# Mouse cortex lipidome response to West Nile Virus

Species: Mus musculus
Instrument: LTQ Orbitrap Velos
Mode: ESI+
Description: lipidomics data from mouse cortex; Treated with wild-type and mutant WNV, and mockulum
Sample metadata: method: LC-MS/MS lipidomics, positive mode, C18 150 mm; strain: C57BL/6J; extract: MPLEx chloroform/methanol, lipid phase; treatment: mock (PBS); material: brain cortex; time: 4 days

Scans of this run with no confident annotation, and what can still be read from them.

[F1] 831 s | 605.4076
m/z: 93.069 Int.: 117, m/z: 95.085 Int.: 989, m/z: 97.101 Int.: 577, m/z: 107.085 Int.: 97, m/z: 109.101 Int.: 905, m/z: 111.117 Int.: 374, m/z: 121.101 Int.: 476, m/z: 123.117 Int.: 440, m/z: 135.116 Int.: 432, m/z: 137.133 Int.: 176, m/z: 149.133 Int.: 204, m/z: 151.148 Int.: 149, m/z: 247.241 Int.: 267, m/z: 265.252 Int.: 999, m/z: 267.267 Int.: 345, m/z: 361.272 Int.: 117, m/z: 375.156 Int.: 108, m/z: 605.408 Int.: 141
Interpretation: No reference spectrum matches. No confident formula. Fragments with one fitting formula: 151.148 C11H19+, 149.133 C11H17+, 137.133 C10H17+, 135.116 C10H15+, 123.117 C9H15+, 121.101 C9H13+, 111.117 C8H15+, 109.101 C8H13+, 107.085 C8H11+, 97.101 C7H13+, 95.085 C7H11+, 93.069 C7H9+.

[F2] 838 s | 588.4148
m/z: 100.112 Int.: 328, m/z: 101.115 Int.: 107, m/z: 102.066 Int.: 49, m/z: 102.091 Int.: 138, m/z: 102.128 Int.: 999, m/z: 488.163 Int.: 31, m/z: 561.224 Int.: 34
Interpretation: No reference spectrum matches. No confident formula. Fragments with one fitting formula: 102.128 C6H16N+, 102.091 C5H12NO+, 100.112 C6H14N+.

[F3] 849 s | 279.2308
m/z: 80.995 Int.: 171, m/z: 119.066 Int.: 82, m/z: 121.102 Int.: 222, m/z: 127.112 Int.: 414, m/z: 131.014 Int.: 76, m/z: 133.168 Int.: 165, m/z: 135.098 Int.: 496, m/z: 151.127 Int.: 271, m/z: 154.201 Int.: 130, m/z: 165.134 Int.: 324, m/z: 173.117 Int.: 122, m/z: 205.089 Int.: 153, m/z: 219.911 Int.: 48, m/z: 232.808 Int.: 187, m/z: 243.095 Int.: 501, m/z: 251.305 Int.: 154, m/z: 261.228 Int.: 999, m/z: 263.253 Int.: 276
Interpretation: The ion is C18H31O2+. This scan alone may not settle the call. Some main peaks are unassigned, so the spectrum may be mixed.

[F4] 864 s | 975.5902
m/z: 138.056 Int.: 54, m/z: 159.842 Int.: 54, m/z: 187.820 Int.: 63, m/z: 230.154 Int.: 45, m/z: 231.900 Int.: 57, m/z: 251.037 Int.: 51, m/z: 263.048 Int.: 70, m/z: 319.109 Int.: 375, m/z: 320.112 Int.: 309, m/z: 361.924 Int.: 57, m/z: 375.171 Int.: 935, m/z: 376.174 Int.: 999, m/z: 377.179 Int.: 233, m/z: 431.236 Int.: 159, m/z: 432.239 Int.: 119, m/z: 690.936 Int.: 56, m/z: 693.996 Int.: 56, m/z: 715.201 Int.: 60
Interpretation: Ion formula probably C58H87O8P2+. What was isolated is the M+2 isotope of that ion.

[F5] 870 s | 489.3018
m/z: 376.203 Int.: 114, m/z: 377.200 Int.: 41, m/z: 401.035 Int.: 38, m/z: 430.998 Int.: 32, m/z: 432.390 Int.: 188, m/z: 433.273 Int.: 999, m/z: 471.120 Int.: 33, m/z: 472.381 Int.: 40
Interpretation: Ion formula probably C29H44O4P+. What was isolated is the M+2 isotope of that ion.

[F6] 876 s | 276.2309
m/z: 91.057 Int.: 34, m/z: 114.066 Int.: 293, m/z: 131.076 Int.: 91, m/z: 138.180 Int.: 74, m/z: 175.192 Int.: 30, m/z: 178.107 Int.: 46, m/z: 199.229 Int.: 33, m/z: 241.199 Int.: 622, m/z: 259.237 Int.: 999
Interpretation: The ion is C18H30NO+. This scan alone may not settle the call. Some main peaks are unassigned, so the spectrum may be mixed.

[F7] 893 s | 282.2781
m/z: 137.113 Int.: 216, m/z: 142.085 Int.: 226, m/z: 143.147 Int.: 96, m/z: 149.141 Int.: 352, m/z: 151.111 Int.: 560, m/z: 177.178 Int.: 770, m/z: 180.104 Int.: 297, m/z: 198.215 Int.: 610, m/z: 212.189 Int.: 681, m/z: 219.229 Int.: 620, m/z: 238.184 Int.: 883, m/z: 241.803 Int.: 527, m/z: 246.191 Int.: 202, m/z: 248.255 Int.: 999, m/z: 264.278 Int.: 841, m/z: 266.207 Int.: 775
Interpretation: Ion formula probably C18H36NO+. Some main peaks are unassigned, so the spectrum may be mixed.

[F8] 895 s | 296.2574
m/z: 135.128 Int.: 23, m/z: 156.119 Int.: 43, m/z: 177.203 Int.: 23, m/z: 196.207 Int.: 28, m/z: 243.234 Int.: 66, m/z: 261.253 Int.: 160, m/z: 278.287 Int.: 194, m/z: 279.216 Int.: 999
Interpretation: Ion formula probably C18H34NO2+. Some main peaks are unassigned, so the spectrum may be mixed.

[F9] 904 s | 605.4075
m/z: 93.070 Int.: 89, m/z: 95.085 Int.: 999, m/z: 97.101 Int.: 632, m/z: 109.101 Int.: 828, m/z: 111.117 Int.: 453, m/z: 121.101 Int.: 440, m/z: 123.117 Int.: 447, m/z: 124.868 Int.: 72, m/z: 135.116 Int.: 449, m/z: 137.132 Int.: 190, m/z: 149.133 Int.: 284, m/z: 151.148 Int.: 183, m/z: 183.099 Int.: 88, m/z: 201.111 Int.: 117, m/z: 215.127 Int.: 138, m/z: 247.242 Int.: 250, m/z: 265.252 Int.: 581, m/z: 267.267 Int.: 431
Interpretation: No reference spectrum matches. Formula candidates: C32H61O8S+ (92% of fragment height). Fragments with one fitting formula: 151.148 C11H19+, 149.133 C11H17+, 137.132 C10H17+, 135.116 C10H15+, 123.117 C9H15+, 121.101 C9H13+, 111.117 C8H15+, 109.101 C8H13+, 97.101 C7H13+, 95.085 C7H11+, 93.070 C7H9+.

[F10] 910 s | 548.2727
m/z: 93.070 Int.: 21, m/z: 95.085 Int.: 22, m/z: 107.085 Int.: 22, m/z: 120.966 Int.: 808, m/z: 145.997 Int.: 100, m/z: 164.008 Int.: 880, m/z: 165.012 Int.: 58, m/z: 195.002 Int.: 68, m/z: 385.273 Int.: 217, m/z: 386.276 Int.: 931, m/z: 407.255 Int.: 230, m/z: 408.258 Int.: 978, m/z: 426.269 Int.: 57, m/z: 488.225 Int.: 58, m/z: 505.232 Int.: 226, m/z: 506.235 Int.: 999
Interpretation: The ion is C27H44NNaO7P+.

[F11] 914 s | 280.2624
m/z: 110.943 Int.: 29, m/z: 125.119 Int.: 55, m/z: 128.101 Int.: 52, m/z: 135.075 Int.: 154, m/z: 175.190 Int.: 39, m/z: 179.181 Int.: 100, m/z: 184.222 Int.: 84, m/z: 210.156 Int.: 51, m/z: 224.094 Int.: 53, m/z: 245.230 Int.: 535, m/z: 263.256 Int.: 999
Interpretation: The ion is C18H34NO+. This scan alone may not settle the call. Some main peaks are unassigned, so the spectrum may be mixed.

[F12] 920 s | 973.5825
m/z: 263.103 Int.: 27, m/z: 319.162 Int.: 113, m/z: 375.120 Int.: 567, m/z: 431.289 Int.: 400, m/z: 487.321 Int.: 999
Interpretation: Ion formula probably C58H87O8P2+. This scan alone may not settle the call.
Assigned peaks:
- m/z 487.321 C33H43O3+
Ranked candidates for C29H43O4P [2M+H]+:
- CC(C)(C)c1cc2c(c(C(C)(C)C)c1)OP(=O)(O)Oc1c(cc(C(C)(C)C)cc1C(C)(C)C)C2: 0.30
- not listed: 0.70

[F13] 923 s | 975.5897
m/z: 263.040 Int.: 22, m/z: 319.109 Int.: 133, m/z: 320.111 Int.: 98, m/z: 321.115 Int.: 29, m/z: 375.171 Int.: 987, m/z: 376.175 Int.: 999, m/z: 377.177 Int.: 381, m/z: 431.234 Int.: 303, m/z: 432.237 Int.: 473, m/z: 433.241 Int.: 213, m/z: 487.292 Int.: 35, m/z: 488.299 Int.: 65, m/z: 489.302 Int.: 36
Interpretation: Ion formula probably C58H87O8P2+. What was isolated is the M+2 isotope of that ion.

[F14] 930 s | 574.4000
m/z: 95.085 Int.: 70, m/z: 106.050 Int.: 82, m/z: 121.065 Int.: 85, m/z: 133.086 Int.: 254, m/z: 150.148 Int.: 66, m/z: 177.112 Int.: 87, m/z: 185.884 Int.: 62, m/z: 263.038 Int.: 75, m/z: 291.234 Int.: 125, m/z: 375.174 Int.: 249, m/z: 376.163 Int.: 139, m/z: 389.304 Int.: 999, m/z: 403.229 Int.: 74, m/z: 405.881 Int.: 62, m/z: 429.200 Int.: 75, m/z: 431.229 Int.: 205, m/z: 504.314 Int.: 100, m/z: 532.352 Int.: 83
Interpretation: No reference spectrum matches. No confident formula. Fragments with one fitting formula: 133.086 C6H13O3+, 121.065 C8H9O+, 106.050 C3H8NO3+, 95.085 C7H11+. Often a marker: 133.086 (polyethylene glycol unit); isomers are possible.

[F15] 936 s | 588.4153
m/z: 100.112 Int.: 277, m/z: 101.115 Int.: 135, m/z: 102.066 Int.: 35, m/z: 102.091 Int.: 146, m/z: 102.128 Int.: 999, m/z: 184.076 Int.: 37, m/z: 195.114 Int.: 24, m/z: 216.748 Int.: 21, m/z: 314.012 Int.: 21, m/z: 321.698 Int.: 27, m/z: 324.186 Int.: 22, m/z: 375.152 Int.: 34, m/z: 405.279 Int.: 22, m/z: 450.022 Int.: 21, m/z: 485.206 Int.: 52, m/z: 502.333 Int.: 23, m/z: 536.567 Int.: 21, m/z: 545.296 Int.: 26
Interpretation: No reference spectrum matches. No confident formula. Fragments with one fitting formula: 102.128 C6H16N+, 102.091 C5H12NO+, 100.112 C6H14N+.

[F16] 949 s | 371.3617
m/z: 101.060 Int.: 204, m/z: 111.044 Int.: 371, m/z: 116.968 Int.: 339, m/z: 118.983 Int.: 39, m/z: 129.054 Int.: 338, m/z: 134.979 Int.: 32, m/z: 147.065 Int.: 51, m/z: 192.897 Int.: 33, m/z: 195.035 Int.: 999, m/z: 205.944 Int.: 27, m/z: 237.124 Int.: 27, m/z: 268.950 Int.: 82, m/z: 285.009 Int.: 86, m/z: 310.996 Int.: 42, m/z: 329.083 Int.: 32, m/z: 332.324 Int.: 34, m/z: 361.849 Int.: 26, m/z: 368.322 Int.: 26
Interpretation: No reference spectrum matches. No confident formula. Fragments with one fitting formula: 111.044 C6H7O2+, 101.060 C5H9O2+.

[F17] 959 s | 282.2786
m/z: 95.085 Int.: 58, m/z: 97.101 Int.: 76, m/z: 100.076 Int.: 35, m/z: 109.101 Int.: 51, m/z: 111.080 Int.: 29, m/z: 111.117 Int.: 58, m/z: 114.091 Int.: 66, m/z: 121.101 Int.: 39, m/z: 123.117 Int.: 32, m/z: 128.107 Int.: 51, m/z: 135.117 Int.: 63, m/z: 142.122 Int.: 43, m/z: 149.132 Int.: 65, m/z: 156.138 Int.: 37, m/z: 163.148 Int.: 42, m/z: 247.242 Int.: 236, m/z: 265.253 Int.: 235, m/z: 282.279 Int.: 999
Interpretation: A weak lead: FA 18:1 amide, C18H35NO, [M+H]+.
Assigned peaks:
- m/z 95.085 C7H11+ (C11H25NO lost)
- m/z 97.101 C7H13+ (C11H23NO lost)
- m/z 100.076 C5H10NO+ (C13H26 lost)
- m/z 109.101 C8H13+ (C10H23NO lost)
- m/z 111.080 C7H11O+ (C11H25N lost)
- m/z 111.117 C8H15+ (C10H21NO lost)
- m/z 114.091 C6H12NO+ (C12H24 lost)
- m/z 121.101 C9H13+ (C9H23NO lost)
- m/z 123.117 C9H15+ (C9H21NO lost)
- m/z 128.107 C7H14NO+ (C11H22 lost)
- m/z 135.117 C10H15+ (C8H21NO lost)
- m/z 142.122 C8H16NO+ (C10H20 lost)
- m/z 149.132 C11H17+ (C7H19NO lost)
- m/z 156.138 C9H18NO+ (C9H18 lost)
- m/z 247.242 C18H31+ (H2O + NH3 lost)
- m/z 265.253 C18H33O+ (NH3 lost)
- m/z 282.279 C18H36NO+ (precursor)

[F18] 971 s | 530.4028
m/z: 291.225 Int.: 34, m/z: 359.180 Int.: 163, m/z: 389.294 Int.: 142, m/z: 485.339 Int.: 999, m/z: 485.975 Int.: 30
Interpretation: Ion formula probably C29H56NO7+. This scan alone may not settle the call.

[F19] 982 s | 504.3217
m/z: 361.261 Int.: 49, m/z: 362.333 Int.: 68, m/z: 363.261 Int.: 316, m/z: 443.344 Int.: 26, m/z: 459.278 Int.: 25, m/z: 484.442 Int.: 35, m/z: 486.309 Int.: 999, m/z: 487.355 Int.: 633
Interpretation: Ion formula probably C29H47NO4P+. This scan alone may not settle the call.

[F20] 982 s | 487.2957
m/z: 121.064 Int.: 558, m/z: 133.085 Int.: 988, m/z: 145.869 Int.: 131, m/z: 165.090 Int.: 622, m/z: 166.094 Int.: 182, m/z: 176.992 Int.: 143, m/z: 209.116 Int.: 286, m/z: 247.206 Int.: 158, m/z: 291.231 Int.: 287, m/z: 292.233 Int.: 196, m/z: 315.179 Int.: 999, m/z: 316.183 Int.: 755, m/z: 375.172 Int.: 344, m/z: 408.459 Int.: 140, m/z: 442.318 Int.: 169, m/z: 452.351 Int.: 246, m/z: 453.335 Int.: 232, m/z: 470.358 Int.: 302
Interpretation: Ion formula probably C29H44O4P+. This scan alone may not settle the call.

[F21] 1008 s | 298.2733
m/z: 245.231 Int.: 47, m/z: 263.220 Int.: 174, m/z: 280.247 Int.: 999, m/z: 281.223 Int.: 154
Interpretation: Ion formula probably C18H36NO2+. This scan alone may not settle the call. Some main peaks are unassigned, so the spectrum may be mixed.

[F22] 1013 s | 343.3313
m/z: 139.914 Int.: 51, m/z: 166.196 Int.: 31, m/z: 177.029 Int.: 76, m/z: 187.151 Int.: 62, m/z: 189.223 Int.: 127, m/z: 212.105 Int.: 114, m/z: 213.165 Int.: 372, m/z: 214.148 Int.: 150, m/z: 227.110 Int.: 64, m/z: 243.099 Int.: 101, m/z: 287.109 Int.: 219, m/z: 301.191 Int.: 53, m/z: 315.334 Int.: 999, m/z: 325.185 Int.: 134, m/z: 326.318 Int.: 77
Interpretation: Ion formula probably C20H43N2O2+. This scan alone may not settle the call.

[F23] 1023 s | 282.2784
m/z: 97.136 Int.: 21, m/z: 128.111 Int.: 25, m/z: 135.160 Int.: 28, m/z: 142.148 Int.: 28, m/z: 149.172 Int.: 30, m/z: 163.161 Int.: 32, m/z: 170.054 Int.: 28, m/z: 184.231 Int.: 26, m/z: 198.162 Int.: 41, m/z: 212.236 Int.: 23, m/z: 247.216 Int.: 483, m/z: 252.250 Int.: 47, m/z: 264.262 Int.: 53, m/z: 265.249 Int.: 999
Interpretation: Ion formula probably C18H36NO+.

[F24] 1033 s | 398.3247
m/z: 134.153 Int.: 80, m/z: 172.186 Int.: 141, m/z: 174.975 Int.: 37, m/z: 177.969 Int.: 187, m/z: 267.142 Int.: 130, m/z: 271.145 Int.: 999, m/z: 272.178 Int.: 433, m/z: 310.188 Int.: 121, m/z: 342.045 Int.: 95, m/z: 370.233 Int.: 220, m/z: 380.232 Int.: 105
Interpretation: Ion formula probably C23H44NO4+. This scan alone may not settle the call.

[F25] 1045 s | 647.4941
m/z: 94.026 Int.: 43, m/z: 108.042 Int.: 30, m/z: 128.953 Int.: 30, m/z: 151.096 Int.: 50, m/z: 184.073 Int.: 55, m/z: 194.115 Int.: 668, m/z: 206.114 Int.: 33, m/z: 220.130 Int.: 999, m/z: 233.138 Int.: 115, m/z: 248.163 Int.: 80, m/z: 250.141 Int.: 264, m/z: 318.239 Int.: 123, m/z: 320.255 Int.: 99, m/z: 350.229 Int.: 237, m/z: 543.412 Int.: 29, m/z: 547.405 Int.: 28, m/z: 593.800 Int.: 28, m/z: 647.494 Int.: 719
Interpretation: Ion C36H68N2NaO6+, likely [M+Na]+ of C36H68N2O6; structure open.
Assigned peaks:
- m/z 94.026 C3H5NNaO+
- m/z 151.096 C6H15O4+
- m/z 194.115 C9H17NNaO2+
- m/z 220.130 C11H19NNaO2+
- m/z 233.138 C11H21O5+
- m/z 250.141 C12H21NNaO3+
- m/z 318.239 C18H33NNaO2+
- m/z 320.255 C18H35NNaO2+
- m/z 350.229 C18H33NNaO4+
- m/z 647.494 C36H68N2NaO6+ (precursor)
